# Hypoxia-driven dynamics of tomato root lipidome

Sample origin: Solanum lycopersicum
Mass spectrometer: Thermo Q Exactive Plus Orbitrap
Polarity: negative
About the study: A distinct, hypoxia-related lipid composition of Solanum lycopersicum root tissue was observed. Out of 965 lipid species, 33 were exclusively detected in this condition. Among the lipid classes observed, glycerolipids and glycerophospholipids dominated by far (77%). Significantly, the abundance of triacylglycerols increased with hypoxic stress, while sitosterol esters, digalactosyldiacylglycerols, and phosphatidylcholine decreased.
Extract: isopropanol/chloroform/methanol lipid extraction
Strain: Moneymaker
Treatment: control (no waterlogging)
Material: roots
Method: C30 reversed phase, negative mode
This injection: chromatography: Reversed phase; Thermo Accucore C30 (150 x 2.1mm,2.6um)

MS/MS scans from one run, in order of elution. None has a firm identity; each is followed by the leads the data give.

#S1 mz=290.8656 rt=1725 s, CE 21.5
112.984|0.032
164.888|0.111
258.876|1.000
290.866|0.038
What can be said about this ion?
Reads as inorganic or metal-containing ion. A better scan would help confirm this. Estimated probability 0.78.

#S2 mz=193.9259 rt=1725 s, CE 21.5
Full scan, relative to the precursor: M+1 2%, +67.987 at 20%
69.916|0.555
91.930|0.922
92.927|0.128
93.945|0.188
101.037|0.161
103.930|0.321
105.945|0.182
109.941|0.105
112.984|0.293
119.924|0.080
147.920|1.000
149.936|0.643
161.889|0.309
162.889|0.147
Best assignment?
Reads as inorganic or metal-containing ion. Estimated probability 0.80.

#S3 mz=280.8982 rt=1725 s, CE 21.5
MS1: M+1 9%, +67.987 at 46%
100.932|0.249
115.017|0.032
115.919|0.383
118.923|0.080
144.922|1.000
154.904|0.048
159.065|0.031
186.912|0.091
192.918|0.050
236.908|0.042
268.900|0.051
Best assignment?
Reads as inorganic or metal-containing ion. Estimated probability 0.80.

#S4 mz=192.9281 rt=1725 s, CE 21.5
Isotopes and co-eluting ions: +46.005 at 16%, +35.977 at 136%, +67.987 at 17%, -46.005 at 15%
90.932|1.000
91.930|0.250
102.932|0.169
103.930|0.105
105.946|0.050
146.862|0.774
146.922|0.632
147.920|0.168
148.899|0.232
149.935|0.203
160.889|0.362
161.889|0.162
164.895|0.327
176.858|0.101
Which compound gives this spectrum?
Reads as inorganic or metal-containing ion. Estimated probability 0.80.

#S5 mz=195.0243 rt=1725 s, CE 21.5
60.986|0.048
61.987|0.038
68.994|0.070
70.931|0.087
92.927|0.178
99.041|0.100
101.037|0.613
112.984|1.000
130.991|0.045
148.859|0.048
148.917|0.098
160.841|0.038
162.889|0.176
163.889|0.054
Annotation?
Reads as inorganic or metal-containing ion. Estimated probability 0.80. The spectrum may be mixed.

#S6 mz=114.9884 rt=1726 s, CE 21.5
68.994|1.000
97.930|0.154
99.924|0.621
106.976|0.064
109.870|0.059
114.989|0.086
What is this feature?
Reads as inorganic or metal-containing ion. A better scan would help confirm this. Estimated probability 0.78. The spectrum may be mixed.

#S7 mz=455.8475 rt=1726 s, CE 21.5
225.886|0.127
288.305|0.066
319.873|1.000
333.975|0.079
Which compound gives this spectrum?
Reads as inorganic or metal-containing ion. Estimated probability 0.65.

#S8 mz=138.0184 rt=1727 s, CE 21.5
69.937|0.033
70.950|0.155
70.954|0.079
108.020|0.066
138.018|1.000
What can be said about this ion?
Reads as inorganic or metal-containing ion. A better scan would help confirm this. Estimated probability 0.78.

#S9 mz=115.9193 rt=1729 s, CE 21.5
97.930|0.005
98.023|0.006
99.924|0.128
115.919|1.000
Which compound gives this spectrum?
Reads as inorganic or metal-containing ion. Estimated probability 0.80.

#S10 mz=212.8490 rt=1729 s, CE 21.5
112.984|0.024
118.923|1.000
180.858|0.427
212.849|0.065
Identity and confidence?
Reads as inorganic or metal-containing ion. Estimated probability 0.80. The spectrum may be mixed.

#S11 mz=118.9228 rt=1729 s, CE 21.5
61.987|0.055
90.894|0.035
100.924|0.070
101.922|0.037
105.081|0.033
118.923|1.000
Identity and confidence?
Reads as inorganic or metal-containing ion. Estimated probability 0.65. The spectrum may be mixed.

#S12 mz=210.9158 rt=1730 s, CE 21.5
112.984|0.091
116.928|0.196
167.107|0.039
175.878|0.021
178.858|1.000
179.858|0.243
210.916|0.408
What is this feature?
Reads as inorganic or metal-containing ion. Estimated probability 0.80. The spectrum may be mixed.

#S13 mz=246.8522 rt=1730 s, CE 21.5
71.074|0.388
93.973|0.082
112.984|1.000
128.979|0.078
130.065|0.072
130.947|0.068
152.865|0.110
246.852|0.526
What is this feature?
Reads as inorganic or metal-containing ion. Estimated probability 0.80.

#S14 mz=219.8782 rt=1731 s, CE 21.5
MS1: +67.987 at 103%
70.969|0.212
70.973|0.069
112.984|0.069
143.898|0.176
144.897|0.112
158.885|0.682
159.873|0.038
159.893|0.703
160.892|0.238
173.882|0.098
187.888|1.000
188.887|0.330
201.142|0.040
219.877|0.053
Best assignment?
Reads as inorganic or metal-containing ion. Estimated probability 0.80.

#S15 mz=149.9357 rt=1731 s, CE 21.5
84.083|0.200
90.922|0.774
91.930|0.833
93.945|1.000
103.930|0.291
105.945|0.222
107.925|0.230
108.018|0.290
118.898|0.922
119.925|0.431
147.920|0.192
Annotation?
Reads as inorganic or metal-containing ion. Estimated probability 0.80.
